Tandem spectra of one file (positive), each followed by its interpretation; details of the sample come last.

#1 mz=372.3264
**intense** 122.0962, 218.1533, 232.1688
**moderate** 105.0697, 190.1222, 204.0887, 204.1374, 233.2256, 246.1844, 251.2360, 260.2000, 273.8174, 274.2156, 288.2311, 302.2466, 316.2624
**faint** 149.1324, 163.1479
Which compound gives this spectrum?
Small ions: 163.1479 C12H19+, 149.1324 C11H17+, 122.0962 C8H12N+, 105.0697 C8H9+. tR 1986 s.

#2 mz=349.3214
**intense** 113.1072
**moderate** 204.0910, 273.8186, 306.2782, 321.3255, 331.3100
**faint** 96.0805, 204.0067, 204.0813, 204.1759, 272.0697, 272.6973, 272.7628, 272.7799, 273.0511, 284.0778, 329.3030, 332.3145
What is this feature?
Small ions: 113.1072 C6H13N2+, 96.0805 C6H10N+. tR 1813 s.

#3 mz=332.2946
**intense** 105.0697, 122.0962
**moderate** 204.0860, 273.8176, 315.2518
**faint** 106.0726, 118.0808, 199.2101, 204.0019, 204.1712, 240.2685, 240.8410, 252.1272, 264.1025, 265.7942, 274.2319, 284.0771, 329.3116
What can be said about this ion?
Small ions: 122.0962 C8H12N+, 105.0697 C8H9+. tR 1862 s.

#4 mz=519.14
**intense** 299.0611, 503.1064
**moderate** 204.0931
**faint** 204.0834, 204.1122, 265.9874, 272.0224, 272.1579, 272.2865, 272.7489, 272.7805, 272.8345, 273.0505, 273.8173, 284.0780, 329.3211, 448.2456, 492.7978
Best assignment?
Reads as siloxane background ion. tR 1851 s.

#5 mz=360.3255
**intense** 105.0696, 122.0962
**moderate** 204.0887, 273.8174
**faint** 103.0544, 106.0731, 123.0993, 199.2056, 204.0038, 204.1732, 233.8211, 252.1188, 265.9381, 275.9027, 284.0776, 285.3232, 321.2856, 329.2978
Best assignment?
Small ions: 122.0962 C8H12N+, 105.0696 C8H9+. tR 2034 s.

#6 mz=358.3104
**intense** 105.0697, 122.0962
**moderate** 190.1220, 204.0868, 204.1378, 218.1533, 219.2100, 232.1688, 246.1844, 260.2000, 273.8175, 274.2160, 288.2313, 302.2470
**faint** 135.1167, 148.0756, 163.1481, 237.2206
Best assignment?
Small ions: 163.1481 C12H19+, 135.1167 C10H15+, 122.0962 C8H12N+, 105.0697 C8H9+. tR 1882 s.

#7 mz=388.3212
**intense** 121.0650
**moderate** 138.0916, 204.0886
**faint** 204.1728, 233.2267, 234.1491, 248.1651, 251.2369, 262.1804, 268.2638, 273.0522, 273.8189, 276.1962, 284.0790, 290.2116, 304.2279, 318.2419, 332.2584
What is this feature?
Small ions: 138.0916 C8H12NO+, 121.0650 C8H9O+. tR 1788 s.

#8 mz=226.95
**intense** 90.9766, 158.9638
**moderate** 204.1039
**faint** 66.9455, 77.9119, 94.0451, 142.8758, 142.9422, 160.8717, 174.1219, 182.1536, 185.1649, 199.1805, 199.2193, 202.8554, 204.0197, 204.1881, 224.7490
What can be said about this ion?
Reads as inorganic or metal-containing ion. tR 2279 s.

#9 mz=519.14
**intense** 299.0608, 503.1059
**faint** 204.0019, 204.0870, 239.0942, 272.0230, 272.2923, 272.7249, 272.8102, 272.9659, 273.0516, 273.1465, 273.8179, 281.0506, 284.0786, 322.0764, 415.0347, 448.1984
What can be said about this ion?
Reads as siloxane background ion. tR 2011 s.

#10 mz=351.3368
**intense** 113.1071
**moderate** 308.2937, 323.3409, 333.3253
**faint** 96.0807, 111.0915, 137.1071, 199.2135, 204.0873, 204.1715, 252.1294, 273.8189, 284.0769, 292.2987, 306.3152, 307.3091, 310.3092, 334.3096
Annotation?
Small ions: 113.1071 C6H13N2+, 96.0807 C6H10N+. tR 1992 s.

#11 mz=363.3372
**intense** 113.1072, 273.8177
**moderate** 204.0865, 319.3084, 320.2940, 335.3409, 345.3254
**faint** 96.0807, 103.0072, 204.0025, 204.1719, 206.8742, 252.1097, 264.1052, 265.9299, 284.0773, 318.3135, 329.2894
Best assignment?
Small ions: 113.1072 C6H13N2+, 96.0807 C6H10N+. tR 1943 s.

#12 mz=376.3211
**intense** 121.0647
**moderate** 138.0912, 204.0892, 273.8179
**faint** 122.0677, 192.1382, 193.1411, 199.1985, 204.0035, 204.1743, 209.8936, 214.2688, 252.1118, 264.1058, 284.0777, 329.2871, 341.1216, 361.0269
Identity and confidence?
Small ions: 138.0912 C8H12NO+, 121.0647 C8H9O+. tR 1842 s.

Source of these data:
Study organism: Bacteria
Mass spectrometer: LTQ Orbitrap
Material: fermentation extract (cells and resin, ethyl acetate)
Strain: isolate KP121
Medium: ISP-2 broth with sea salt
Method: LTQ Orbitrap positive mode
Project: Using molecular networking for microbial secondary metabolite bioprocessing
Keywords: Actinomycetes, Bacillus
MassIVE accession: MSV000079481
